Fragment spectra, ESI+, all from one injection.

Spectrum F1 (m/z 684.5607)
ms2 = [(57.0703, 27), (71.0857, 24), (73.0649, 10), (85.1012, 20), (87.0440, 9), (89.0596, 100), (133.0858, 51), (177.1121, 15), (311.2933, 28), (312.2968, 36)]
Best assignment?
Likely formula C36H74O10 ([M+NH4]+, ion C36H78NO10+). Class: Organooxygen compounds. Confidence 0.99. Retention 532 s.
Candidates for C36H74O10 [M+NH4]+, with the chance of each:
- CCCCCCCCCCCCCCCCCCOCCOCCOCCOCCOCCOCCOCCOCCOCCO, p=0.30
- CCCCCCCCCCCCCCCCOCC(C)OCC(C)OCCOCCOCCOCCOCCOCCOCCO, p=0.17
- CCCCCCCCCCCCCCOCC(C)OCC(C)OCC(C)OCC(C)OCCOCCOCCOCCOCCO, p=0.04
- none of these, p=0.49
Fragment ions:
- m/z 57.0703 C4H9+
- m/z 71.0857 C5H11+
- m/z 73.0649 C4H9O+
- m/z 85.1012 C6H13+
- m/z 87.0440 C4H7O2+
- m/z 311.2933 C20H39O2+

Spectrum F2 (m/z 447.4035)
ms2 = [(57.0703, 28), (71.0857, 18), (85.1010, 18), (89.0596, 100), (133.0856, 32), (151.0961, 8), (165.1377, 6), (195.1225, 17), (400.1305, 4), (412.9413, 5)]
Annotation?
By mass alone: 165.1377 C10H17N2+, 89.0596 C4H9O2+, 85.1010 C6H13+, 71.0857 C5H11+, 57.0703 C4H9+. Possible markers: 89.0596 (polyethylene glycol unit). No confident formula. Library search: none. Retention 540 s.

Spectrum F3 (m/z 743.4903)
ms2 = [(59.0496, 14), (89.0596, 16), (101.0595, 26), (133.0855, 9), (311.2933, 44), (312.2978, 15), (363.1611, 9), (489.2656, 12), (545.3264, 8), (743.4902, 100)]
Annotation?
By mass alone: 89.0596 C4H9O2+, 59.0496 C3H7O+. Possible markers: 89.0596 (polyethylene glycol unit). No confident formula. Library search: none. Retention 533 s.

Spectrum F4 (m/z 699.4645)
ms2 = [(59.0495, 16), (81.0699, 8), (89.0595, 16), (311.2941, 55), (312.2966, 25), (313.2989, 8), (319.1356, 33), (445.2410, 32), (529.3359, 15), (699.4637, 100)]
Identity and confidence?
By mass alone: 89.0595 C4H9O2+, 81.0699 C6H9+, 59.0495 C3H7O+. Possible markers: 89.0595 (polyethylene glycol unit). No confident formula. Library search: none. Retention 536 s.

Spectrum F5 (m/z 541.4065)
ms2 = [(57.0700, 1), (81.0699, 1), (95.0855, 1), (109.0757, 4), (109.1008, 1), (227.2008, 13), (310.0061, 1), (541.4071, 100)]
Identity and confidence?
Tentative composition C29H58NaO7+. Confidence 0.50. Retention 541 s.
Candidates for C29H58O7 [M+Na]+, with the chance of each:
- CCCCCCCCCCCC(=O)OCCOCCOCCOCCOCCOCCCCCCC, p=0.48
- none of these, p=0.52
Fragment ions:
- m/z 57.0700 C4H9+
- m/z 81.0699 C6H9+
- m/z 95.0855 C7H11+
- m/z 109.1008 C8H13+
- m/z 227.2008 C14H27O2+
- m/z 541.4071 C29H58NaO7+ (precursor)

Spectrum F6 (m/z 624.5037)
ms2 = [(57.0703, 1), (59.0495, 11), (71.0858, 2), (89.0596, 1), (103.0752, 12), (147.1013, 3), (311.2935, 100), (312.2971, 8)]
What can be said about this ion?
[M+NH4]+ of C33H66O9; a weak lead is CCCCCCCCCCCCCCCCCC(=O)OCCOCCOCCOCCOCCOCCOCCOC or something close to it. Class: Fatty Acyls. Confidence 0.70. Retention 536 s.
Candidates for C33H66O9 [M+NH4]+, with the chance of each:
- CCCCCCCCCCCCCCCCCC(=O)OCCOCCOCCOCCOCCOCCOCCOC, p=0.70
- none of these, p=0.30
Fragment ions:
- m/z 59.0495 C3H7O+
- m/z 103.0752 C5H11O2+
- m/z 311.2935 C20H39O2+

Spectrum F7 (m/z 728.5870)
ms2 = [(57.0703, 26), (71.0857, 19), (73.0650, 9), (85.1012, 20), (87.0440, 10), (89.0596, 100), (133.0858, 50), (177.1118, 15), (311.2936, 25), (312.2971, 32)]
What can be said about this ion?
[M+NH4]+ of C38H78O11; a weak lead is CCCCCCCCCCCCCCCCCCOCCOCCOCCOCCOCCOCCOCCOCCOCCOCCO or something close to it. Class: Organooxygen compounds. Confidence 0.52. Retention 531 s.
Candidates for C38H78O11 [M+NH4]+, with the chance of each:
- CCCCCCCCCCCCCCCCCCOCCOCCOCCOCCOCCOCCOCCOCCOCCOCCO, p=0.41
- CCCCCCCCCCCCCCCCCCOCCOCCOCCOCCOCCOCCOCCOCC(O)COC(C)CO, p=0.05
- none of these, p=0.54
Fragment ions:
- m/z 57.0703 C4H9+
- m/z 71.0857 C5H11+
- m/z 73.0650 C4H9O+
- m/z 85.1012 C6H13+
- m/z 87.0440 C4H7O2+
- m/z 311.2936 C20H39O2+

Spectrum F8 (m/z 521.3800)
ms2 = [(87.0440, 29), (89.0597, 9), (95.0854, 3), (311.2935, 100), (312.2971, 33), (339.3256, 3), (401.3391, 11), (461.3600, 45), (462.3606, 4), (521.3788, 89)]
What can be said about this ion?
Likely formula C29H54O6 ([M+Na]+, ion C29H54NaO6+). Confidence 0.89. Retention 540 s.
Fragment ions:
- m/z 87.0440 C4H7O2+
- m/z 311.2935 C20H39O2+
- m/z 461.3600 C27H50NaO4+ loss of C2H4O2
- m/z 521.3788 C29H54NaO6+ (precursor)

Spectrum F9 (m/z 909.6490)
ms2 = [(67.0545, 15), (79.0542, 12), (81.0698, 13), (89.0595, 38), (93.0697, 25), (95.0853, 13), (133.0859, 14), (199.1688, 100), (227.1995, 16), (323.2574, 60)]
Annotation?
Likely formula C46H94O15 ([M+Na]+, ion C46H94NaO15+). Class: Organooxygen compounds. Another ion of the same compound would help confirm this. Confidence 0.86. Retention 525 s.
Fragment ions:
- m/z 67.0545 C5H7+
- m/z 79.0542 C6H7+
- m/z 81.0698 C6H9+
- m/z 89.0595 C4H9O2+
- m/z 93.0697 C7H9+
- m/z 95.0853 C7H11+
- m/z 199.1688 C12H23O2+
- m/z 227.1995 C14H27O2+
- m/z 323.2574 C20H35O3+

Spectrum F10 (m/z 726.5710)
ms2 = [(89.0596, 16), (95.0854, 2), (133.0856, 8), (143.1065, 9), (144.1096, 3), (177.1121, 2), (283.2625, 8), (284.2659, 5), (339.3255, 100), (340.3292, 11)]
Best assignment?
Likely formula C38H76O11 ([M+NH4]+, ion C38H80NO11+). Confidence 0.74. Retention 543 s.
Candidates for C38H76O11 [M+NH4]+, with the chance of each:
- CCCCCCCCC=CCCCCCCCCOCCOCCOCCOCCOCCOCCOCCOCCOCCOCCO, p=0.23
- CCCCCCCCCCCCCCCCCCCC(=O)OCCOCCOCCOCCOCCOCCOCCOCCOCCO (in silico), p=0.11
- none of these, p=0.66
Fragment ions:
- m/z 143.1065 C8H15O2+
- m/z 283.2625 C18H35O2+
- m/z 339.3255 C22H43O2+

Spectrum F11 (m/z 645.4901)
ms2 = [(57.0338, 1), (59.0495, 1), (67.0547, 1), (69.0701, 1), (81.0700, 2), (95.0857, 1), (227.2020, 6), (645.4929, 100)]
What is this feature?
Likely formula C34H70O9 ([M+Na]+, ion C34H70NaO9+). Class: Organooxygen compounds. Another ion of the same compound would help confirm this. Confidence 0.92. Retention 534 s.
Fragment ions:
- m/z 57.0338 C3H5O+
- m/z 59.0495 C3H7O+
- m/z 67.0547 C5H7+
- m/z 69.0701 C5H9+
- m/z 81.0700 C6H9+
- m/z 95.0857 C7H11+
- m/z 645.4929 C34H70NaO9+ (precursor)

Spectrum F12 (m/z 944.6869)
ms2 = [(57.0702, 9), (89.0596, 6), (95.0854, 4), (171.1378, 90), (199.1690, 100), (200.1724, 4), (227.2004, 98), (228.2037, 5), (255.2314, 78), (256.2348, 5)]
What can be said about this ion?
Likely formula C48H94O16 ([M+NH4]+, ion C48H98NO16+). Confidence 0.88. Retention 526 s.
Candidates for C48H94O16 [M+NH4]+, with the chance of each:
- CCCCCCCCCCCCCC(=O)OCCOCCOCCOCCOCCOCCOCCOCCOCCOCCOCCOCCOCCOC(=O)CCCCCCC (in silico), p=0.11
- CCCCCCCCCCCC(=O)OCCOCCOCCOCCOCCOCCOCCOCCOCCOCCOCCOCCOCCOC(=O)CCCCCCCCC (in silico), p=0.10
- none of these, p=0.79
Fragment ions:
- m/z 57.0702 C4H9+
- m/z 89.0596 C4H9O2+
- m/z 95.0854 C7H11+
- m/z 171.1378 C10H19O2+
- m/z 199.1690 C12H23O2+
- m/z 227.2004 C14H27O2+
- m/z 255.2314 C16H31O2+

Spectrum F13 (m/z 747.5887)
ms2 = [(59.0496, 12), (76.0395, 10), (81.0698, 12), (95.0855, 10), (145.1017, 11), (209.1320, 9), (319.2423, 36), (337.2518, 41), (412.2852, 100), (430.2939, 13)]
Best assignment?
By mass alone: 145.1017 C11H13+, 95.0855 C7H11+, 81.0698 C6H9+, 76.0395 C2H6NO2+, 59.0496 C3H7O+. No confident formula. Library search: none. Retention 540 s.

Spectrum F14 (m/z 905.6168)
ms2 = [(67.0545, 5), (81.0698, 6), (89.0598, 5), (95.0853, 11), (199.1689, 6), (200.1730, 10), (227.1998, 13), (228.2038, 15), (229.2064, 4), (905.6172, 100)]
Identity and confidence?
Tentative composition C46H90NaO15+. Confidence 0.58. Retention 528 s.
Candidates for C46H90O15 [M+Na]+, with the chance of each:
- CCCCCCCCCCCC(=O)OCCOCCOCCOCCOCCOCCOCCOCCOCCOCCOCCOCCOC(=O)CCCCCCCCC, p=0.52
- none of these, p=0.48
Fragment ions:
- m/z 67.0545 C5H7+
- m/z 81.0698 C6H9+
- m/z 89.0598 C4H9O2+
- m/z 95.0853 C7H11+
- m/z 199.1689 C12H23O2+
- m/z 227.1998 C14H27O2+
- m/z 905.6172 C46H90NaO15+ (precursor)

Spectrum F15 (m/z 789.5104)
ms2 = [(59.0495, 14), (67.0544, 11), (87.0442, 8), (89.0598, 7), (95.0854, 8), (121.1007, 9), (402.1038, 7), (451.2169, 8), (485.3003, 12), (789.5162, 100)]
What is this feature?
Tentative composition C40H78KO12+. Another ion of the same compound would help confirm this. Confidence 0.73. Retention 535 s.
Fragment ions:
- m/z 59.0495 C3H7O+
- m/z 67.0544 C5H7+
- m/z 87.0442 C4H7O2+
- m/z 89.0598 C4H9O2+
- m/z 95.0854 C7H11+
- m/z 121.1007 C9H13+
- m/z 451.2169 C20H35O11+
- m/z 789.5162 C40H78KO12+ (precursor)

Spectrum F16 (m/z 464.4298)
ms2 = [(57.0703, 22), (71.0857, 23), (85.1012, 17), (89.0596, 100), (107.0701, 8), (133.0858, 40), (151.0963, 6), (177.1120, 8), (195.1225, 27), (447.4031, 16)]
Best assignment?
[M+NH4]+ of C26H54O5; a weak lead is 2-[2-[2-(2-octadecoxyethoxy)ethoxy]ethoxy]ethanol, CCCCCCCCCCCCCCCCCCOCCOCCOCCOCCO or something close to it. Confidence 0.68. Retention 539 s.
Candidates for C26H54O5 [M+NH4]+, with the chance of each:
- 2-[2-[2-(2-octadecoxyethoxy)ethoxy]ethoxy]ethanol, CCCCCCCCCCCCCCCCCCOCCOCCOCCOCCO, p=0.68
- none of these, p=0.32
Fragment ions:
- m/z 57.0703 C4H9+
- m/z 71.0857 C5H11+
- m/z 85.1012 C6H13+
- m/z 107.0701 C4H11O3+
- m/z 151.0963 C6H15O4+
- m/z 195.1225 C8H19O5+
- m/z 447.4031 C26H55O5+ loss of NH3

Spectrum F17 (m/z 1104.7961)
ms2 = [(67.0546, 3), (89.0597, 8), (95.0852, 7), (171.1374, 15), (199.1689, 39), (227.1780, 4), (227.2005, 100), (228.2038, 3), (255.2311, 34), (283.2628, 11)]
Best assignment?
By mass alone: 95.0852 C7H11+, 89.0597 C4H9O2+. No confident formula. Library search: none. Retention 544 s.

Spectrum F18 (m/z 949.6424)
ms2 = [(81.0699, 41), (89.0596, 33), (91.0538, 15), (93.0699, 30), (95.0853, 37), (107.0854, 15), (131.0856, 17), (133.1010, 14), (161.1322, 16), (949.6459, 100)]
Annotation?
Likely formula C48H94O16 ([M+Na]+, ion C48H94NaO16+). Another ion of the same compound would help confirm this. Confidence 0.82. Retention 526 s.
Fragment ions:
- m/z 81.0699 C6H9+
- m/z 89.0596 C4H9O2+
- m/z 91.0538 C7H7+
- m/z 93.0699 C7H9+
- m/z 95.0853 C7H11+
- m/z 107.0854 C8H11+
- m/z 131.0856 C10H11+
- m/z 161.1322 C12H17+
- m/z 949.6459 C48H94NaO16+ (precursor)

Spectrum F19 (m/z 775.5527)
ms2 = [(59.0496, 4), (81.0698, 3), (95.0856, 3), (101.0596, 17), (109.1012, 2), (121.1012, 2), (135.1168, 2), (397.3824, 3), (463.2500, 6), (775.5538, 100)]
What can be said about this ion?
Likely formula C40H80O12 ([M+Na]+, ion C40H80NaO12+). Another ion of the same compound would help confirm this. Confidence 0.74. Retention 539 s.
Fragment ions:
- m/z 59.0496 C3H7O+
- m/z 81.0698 C6H9+
- m/z 95.0856 C7H11+
- m/z 101.0596 C5H9O2+
- m/z 109.1012 C8H13+
- m/z 121.1012 C9H13+
- m/z 135.1168 C10H15+
- m/z 463.2500 C20H40NaO10+
- m/z 775.5538 C40H80NaO12+ (precursor)

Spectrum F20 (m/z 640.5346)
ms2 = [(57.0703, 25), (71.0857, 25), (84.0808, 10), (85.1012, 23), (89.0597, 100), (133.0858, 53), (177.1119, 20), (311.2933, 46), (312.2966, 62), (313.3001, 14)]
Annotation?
[M+NH4]+ of C34H70O9; a weak lead is CCCCCCCCCCCCCCCCCCOCCOCCOCCOCCOCCOCCOCCOCCO or something close to it. Class: Organooxygen compounds. Confidence 0.53. Retention 534 s.
Candidates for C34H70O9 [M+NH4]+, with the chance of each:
- CCCCCCCCCCCCCCCCCCOCCOCCOCCOCCOCCOCCOCCOCCO, p=0.53
- none of these, p=0.47
Fragment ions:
- m/z 57.0703 C4H9+
- m/z 71.0857 C5H11+
- m/z 85.1012 C6H13+
- m/z 311.2933 C20H39O2+

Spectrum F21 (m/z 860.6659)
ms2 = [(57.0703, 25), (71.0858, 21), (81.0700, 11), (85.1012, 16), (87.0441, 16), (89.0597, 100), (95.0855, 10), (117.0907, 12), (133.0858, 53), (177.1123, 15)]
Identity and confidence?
Tentative composition C44H94NO14+. Confidence 0.67. Retention 526 s.
Candidates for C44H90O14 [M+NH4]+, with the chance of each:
- CCCCCCCCCCCCCCCCCCOCCOCCOCCOCCOCCOCCOCCOCCOCCOCCOCCOCCOCCO, p=0.29
- none of these, p=0.71
Fragment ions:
- m/z 57.0703 C4H9+
- m/z 71.0858 C5H11+
- m/z 81.0700 C6H9+
- m/z 85.1012 C6H13+
- m/z 87.0441 C4H7O2+
- m/z 89.0597 C4H9O2+
- m/z 95.0855 C7H11+
- m/z 117.0907 C6H13O2+
- m/z 177.1123 C8H17O4+

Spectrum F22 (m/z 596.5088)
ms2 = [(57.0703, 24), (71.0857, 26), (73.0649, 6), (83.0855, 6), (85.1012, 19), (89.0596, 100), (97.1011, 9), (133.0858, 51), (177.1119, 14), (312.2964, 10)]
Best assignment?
[M+NH4]+ of C32H66O8; a weak lead is CCCCCCCCCCCCCCCCCCOCCOCCOCCOCCOCCOCCOCCO or something close to it. Class: Organooxygen compounds. Confidence 0.51. Retention 535 s.
Candidates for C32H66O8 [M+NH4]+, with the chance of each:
- CCCCCCCCCCCCCCCCCCOCCOCCOCCOCCOCCOCCOCCO, p=0.51
- none of these, p=0.49
Fragment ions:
- m/z 57.0703 C4H9+
- m/z 71.0857 C5H11+
- m/z 73.0649 C4H9O+
- m/z 83.0855 C6H11+
- m/z 85.1012 C6H13+
- m/z 97.1011 C7H13+

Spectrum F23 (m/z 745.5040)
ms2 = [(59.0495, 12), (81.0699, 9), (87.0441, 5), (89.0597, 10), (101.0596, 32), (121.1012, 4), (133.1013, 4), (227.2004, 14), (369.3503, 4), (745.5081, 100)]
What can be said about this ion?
By mass alone: 121.1012 C9H13+, 89.0597 C4H9O2+, 87.0441 C4H7O2+, 81.0699 C6H9+, 59.0495 C3H7O+. Possible markers: 89.0597 (polyethylene glycol unit). Tentative formulas, best first: C47H69O7+ (score 0.14, explains 89%). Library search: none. Retention 530 s.

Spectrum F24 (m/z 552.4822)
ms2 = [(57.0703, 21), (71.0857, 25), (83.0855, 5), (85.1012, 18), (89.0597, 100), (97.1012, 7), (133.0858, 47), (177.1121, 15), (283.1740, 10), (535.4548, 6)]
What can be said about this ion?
[M+NH4]+ of C30H62O7; a weak lead is CCCCCCCCCCCCCCCCCCOCCOCCOCCOCCOCCOCCO or something close to it. Confidence 0.67. Retention 537 s.
Candidates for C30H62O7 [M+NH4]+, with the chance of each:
- CCCCCCCCCCCCCCCCCCOCCOCCOCCOCCOCCOCCO, p=0.67
- none of these, p=0.33
Fragment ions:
- m/z 57.0703 C4H9+
- m/z 71.0857 C5H11+
- m/z 83.0855 C6H11+
- m/z 85.1012 C6H13+
- m/z 97.1012 C7H13+
- m/z 283.1740 C12H27O7+
- m/z 535.4548 C30H63O7+ loss of NH3

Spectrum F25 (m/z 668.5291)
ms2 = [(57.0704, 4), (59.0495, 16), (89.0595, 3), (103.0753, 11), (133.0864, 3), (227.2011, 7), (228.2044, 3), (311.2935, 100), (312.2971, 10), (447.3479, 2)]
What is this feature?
Likely CCCCCCCCCCCCCCCCCC(=O)OCCOCCOCCOCCOCCOCCOCCOCCOC or a close isomer (C35H70O10, [M+NH4]+). Confidence 0.70. Retention 534 s.
Candidates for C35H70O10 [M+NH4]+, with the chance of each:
- CCCCCCCCCCCCCCCCCC(=O)OCCOCCOCCOCCOCCOCCOCCOCCOC, p=0.70
- none of these, p=0.30
Fragment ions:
- m/z 59.0495 C3H7O+
- m/z 103.0753 C5H11O2+
- m/z 227.2011 C14H27O2+
- m/z 311.2935 C20H39O2+

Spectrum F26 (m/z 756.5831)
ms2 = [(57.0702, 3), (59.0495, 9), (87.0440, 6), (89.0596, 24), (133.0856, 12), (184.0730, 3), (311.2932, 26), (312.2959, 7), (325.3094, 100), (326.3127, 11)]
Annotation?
By mass alone: 89.0596 C4H9O2+, 87.0440 C4H7O2+, 59.0495 C3H7O+. Possible markers: 89.0596 (polyethylene glycol unit). No confident formula. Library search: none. Retention 527 s.

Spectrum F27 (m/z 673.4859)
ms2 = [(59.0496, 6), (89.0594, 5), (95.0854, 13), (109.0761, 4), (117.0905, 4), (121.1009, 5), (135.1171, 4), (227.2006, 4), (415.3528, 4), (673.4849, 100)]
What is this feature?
Tentative composition C35H70NaO10+. Another ion of the same compound would help confirm this. Confidence 0.63. Retention 529 s.
Fragment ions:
- m/z 59.0496 C3H7O+
- m/z 95.0854 C7H11+
- m/z 117.0905 C6H13O2+
- m/z 121.1009 C9H13+
- m/z 135.1171 C10H15+
- m/z 227.2006 C14H27O2+
- m/z 673.4849 C35H70NaO10+ (precursor)

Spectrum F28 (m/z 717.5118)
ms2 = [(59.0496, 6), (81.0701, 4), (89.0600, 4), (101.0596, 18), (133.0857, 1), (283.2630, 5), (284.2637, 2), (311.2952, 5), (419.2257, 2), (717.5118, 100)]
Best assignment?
Tentatively CCCCCCCCOC(=O)CCCCOC1COC(COC(=O)CCCCOCCOC)C1OCCCCCCC(=O)OCCCCCC (C39H72O11, [M+H]+). Confidence 0.59. Retention 527 s.
Candidates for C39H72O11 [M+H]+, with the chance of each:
- CCCCCCCCOC(=O)CCCCOC1COC(COC(=O)CCCCOCCOC)C1OCCCCCCC(=O)OCCCCCC, p=0.59
- none of these, p=0.41
Fragment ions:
- m/z 59.0496 C3H7O+
- m/z 81.0701 C6H9+
- m/z 101.0596 C5H9O2+
- m/z 283.2630 C18H35O2+
- m/z 311.2952 C20H39O2+
- m/z 419.2257 C20H35O9+
- m/z 717.5118 C39H73O11+ (precursor)

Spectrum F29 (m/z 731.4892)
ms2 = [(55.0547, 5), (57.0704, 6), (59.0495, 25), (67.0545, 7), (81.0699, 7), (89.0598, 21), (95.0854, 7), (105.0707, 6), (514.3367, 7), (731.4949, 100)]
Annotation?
[M+Na]+ of C37H72O12; a weak lead is CCCCCCCCCCCCCCCCCC(=O)OCCOCCOCCOCCOCCOCCOCCOCCOCCC(=O)O or something close to it. Another ion of the same compound would help confirm this. Confidence 0.51. Retention 527 s.
Fragment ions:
- m/z 55.0547 C4H7+
- m/z 57.0704 C4H9+
- m/z 59.0495 C3H7O+
- m/z 67.0545 C5H7+
- m/z 81.0699 C6H9+
- m/z 89.0598 C4H9O2+
- m/z 95.0854 C7H11+
- m/z 105.0707 C8H9+
- m/z 731.4949 C37H72NaO12+ (precursor)

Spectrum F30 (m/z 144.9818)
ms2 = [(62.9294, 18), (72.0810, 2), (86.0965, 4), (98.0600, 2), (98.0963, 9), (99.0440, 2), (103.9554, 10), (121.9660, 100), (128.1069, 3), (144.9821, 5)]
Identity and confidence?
Likely inorganic or metal-containing ion. Confidence 0.80. Retention 530 s.

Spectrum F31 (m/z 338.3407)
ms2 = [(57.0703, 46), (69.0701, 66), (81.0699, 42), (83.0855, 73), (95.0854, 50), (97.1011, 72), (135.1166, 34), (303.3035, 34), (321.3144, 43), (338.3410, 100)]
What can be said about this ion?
Likely formula C22H43NO ([M+H]+, ion C22H44NO+). Class: Fatty Acyls. Confidence 0.95. Retention 535 s.
Fragment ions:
- m/z 57.0703 C4H9+
- m/z 69.0701 C5H9+
- m/z 81.0699 C6H9+
- m/z 83.0855 C6H11+
- m/z 95.0854 C7H11+
- m/z 97.1011 C7H13+
- m/z 135.1166 C10H15+
- m/z 303.3035 C22H39+ loss of H2O + NH3
- m/z 321.3144 C22H41O+ loss of NH3
- m/z 338.3410 C22H44NO+ (precursor)

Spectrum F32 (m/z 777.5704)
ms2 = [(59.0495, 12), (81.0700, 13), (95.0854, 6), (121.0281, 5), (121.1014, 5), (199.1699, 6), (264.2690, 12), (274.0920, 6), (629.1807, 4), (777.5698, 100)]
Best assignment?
Likely formula C40H82O12 ([M+Na]+, ion C40H82NaO12+). Another ion of the same compound would help confirm this. Confidence 0.77. Retention 529 s.
Fragment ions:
- m/z 59.0495 C3H7O+
- m/z 81.0700 C6H9+
- m/z 95.0854 C7H11+
- m/z 121.0281 C7H5O2+
- m/z 121.1014 C9H13+
- m/z 199.1699 C12H23O2+
- m/z 777.5698 C40H82NaO12+ (precursor)

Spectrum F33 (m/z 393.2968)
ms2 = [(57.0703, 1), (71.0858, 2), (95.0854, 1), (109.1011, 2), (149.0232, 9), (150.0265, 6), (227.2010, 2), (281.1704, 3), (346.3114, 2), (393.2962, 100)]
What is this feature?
The ion is C22H42NaO4+. Retention 528 s.

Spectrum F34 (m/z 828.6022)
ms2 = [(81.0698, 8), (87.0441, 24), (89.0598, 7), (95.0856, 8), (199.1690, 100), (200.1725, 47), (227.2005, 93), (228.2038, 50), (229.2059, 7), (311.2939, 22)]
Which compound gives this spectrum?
[M+NH4]+ of C42H82O14; a weak lead is CCCCCCCCCCCCCCCCCC(=O)OCCOCCOCCOCCOCCOCCOCCOCCOCCOCCOCCOC(C)=O or something close to it. Confidence 0.60. Retention 527 s.
Candidates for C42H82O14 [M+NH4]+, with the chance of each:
- CCCCCCCCCCCCCCCCCC(=O)OCCOCCOCCOCCOCCOCCOCCOCCOCCOCCOCCOC(C)=O, p=0.60
- CCCCCCCCCCCCCCCCCC(=O)OCCOCCOCCOCCOCCOCCOCCOCCOCCOCCOCCC(=O)OC, p=0.05
- none of these, p=0.35
Fragment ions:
- m/z 81.0698 C6H9+
- m/z 87.0441 C4H7O2+
- m/z 89.0598 C4H9O2+
- m/z 95.0856 C7H11+
- m/z 199.1690 C12H23O2+
- m/z 227.2005 C14H27O2+
- m/z 311.2939 C20H39O2+

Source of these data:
Source: Homo sapiens
Mass spectrometer: Q Exactive
Study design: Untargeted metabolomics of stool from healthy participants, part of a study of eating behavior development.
Extract: ethanol-water (9:1)
Material: stool
Clinical group: healthy
Method: C18 RP-UHPLC, Q Exactive, positive mode
Dataset: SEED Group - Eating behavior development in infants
Keywords: Metabolomics
Accession: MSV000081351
